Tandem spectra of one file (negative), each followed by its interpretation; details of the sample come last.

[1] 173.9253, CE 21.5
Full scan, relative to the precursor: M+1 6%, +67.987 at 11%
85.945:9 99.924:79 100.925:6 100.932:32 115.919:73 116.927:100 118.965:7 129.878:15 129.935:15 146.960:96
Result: Likely inorganic or metal-containing ion. Estimated probability 0.80. Retention time: 284 s.

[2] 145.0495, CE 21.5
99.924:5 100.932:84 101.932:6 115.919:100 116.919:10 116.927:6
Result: Likely inorganic or metal-containing ion. Estimated probability 0.80. The spectrum may be mixed. Retention time: 284 s.

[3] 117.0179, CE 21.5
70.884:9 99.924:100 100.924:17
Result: Likely inorganic or metal-containing ion. Estimated probability 0.80. The spectrum may be mixed. Retention time: 284 s.

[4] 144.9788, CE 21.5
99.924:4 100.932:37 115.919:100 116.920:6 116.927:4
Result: Likely inorganic or metal-containing ion. Estimated probability 0.80. The spectrum may be mixed. Retention time: 285 s.

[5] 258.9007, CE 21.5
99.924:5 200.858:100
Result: Likely inorganic or metal-containing ion. This scan alone may not settle the call. Estimated probability 0.78. Retention time: 285 s.

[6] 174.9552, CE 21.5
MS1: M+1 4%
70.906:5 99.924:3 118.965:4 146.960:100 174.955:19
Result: Likely inorganic or metal-containing ion. Estimated probability 0.80. Retention time: 285 s.

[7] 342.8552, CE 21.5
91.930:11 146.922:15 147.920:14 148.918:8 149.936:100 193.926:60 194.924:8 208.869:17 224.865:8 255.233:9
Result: Likely inorganic or metal-containing ion. Estimated probability 0.80. Retention time: 285 s.

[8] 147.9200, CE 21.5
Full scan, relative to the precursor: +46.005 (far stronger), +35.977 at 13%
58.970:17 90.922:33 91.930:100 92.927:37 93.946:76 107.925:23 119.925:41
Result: Likely inorganic or metal-containing ion. Estimated probability 0.80. Retention time: 285 s.

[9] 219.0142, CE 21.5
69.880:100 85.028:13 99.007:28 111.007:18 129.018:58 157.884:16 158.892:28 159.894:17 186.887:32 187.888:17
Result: Likely inorganic or metal-containing ion. Estimated probability 0.80. The spectrum may be mixed. Retention time: 286 s.

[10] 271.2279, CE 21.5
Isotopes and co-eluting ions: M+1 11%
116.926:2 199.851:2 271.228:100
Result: Tentative composition C16H31O3-. This scan alone may not settle the call. Retention time: 286 s.

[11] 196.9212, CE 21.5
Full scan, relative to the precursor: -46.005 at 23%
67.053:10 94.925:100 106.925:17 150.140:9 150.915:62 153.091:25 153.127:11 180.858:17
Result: Likely inorganic or metal-containing ion. Estimated probability 0.80. Retention time: 286 s.

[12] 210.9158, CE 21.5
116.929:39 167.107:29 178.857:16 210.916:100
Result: Likely inorganic or metal-containing ion. Estimated probability 0.80. Retention time: 286 s.

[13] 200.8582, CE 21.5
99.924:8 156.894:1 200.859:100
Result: Likely inorganic or metal-containing ion. This scan alone may not settle the call. Estimated probability 0.78. Retention time: 287 s.

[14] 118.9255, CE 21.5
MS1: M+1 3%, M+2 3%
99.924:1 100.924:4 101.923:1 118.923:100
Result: Likely inorganic or metal-containing ion. Estimated probability 0.80. Retention time: 287 s.

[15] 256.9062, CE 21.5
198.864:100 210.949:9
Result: Likely inorganic or metal-containing ion. This scan alone may not settle the call. Estimated probability 0.78. Retention time: 287 s.

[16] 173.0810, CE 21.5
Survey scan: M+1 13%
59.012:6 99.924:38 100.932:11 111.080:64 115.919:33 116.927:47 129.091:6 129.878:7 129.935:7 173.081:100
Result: Likely inorganic or metal-containing ion. Estimated probability 0.80. Retention time: 287 s.

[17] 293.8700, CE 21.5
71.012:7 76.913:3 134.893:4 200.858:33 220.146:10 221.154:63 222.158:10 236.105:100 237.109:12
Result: Likely inorganic or metal-containing ion. This scan alone may not settle the call. Estimated probability 0.78. The spectrum may be mixed. Retention time: 288 s.

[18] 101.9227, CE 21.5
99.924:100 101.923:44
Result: Likely inorganic or metal-containing ion. This scan alone may not settle the call. Estimated probability 0.78. The spectrum may be mixed. Retention time: 288 s.

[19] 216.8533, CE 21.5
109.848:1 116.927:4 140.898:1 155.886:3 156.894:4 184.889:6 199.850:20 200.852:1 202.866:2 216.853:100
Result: Likely inorganic or metal-containing ion. Estimated probability 0.80. Retention time: 288 s.

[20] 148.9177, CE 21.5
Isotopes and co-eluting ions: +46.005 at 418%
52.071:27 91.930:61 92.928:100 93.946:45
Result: Likely inorganic or metal-containing ion. This scan alone may not settle the call. Estimated probability 0.78. Retention time: 288 s.

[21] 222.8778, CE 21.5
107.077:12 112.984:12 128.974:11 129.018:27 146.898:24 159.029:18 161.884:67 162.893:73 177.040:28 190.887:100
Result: Likely inorganic or metal-containing ion. Estimated probability 0.80. Retention time: 289 s.

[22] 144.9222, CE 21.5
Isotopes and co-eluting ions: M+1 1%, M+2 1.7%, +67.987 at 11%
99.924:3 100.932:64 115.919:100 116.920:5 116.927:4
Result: Likely inorganic or metal-containing ion. Estimated probability 0.80. Retention time: 289 s.

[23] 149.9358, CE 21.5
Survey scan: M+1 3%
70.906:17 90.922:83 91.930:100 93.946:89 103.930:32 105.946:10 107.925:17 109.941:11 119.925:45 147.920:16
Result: Likely inorganic or metal-containing ion. Estimated probability 0.80. Retention time: 289 s.

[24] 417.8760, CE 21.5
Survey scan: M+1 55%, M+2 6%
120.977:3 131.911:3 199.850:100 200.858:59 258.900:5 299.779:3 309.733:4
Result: Likely inorganic or metal-containing ion. Estimated probability 0.80. Retention time: 289 s.

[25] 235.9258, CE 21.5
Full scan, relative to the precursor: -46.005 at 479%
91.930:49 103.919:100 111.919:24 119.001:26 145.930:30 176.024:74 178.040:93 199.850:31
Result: Likely inorganic or metal-containing ion. This scan alone may not settle the call. Estimated probability 0.78. Retention time: 289 s.

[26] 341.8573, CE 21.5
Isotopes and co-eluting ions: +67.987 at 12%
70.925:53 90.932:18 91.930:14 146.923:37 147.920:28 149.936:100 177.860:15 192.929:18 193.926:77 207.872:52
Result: Likely inorganic or metal-containing ion. Estimated probability 0.80. Retention time: 290 s.

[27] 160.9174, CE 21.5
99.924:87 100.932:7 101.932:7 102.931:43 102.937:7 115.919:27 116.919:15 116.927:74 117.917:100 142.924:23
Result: Likely inorganic or metal-containing ion. Estimated probability 0.80. The spectrum may be mixed. Retention time: 290 s.

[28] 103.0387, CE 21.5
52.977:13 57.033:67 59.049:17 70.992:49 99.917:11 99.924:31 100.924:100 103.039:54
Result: Losses from the precursor: CH2O2 to 57.033. Formula: undetermined. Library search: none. The spectrum may be mixed. Retention time: 290 s.

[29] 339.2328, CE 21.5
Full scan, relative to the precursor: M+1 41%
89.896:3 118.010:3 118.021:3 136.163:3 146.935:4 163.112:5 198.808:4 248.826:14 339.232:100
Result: The ion is C23H31O2-. Retention time: 291 s.

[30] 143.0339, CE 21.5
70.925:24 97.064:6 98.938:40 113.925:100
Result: Likely inorganic or metal-containing ion. Estimated probability 0.80. The spectrum may be mixed. Retention time: 291 s.

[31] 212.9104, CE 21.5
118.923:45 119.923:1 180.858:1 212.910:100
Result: Likely inorganic or metal-containing ion. Estimated probability 0.80. Retention time: 292 s.

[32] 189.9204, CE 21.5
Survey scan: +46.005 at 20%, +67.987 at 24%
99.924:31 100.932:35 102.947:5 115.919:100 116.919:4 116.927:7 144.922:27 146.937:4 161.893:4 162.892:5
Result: Likely inorganic or metal-containing ion. Estimated probability 0.80. Retention time: 292 s.

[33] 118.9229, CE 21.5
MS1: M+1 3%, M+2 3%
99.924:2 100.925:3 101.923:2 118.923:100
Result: Likely inorganic or metal-containing ion. Estimated probability 0.80. Retention time: 292 s.

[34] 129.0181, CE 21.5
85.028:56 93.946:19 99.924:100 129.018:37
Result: Likely inorganic or metal-containing ion. This scan alone may not settle the call. Estimated probability 0.78. The spectrum may be mixed. Retention time: 293 s.

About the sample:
Sample origin: Solanum lycopersicum
Instrument: Thermo Q Exactive Plus Orbitrap
Run details: method: C30 reversed phase, negative mode; strain: Moneymaker; extract: isopropanol/chloroform/methanol lipid extraction; material: roots; treatment: hypoxia (48 h waterlogging); chromatography: Reversed phase; Thermo Accucore C30 (150 x 2.1mm,2.6um)
Dataset: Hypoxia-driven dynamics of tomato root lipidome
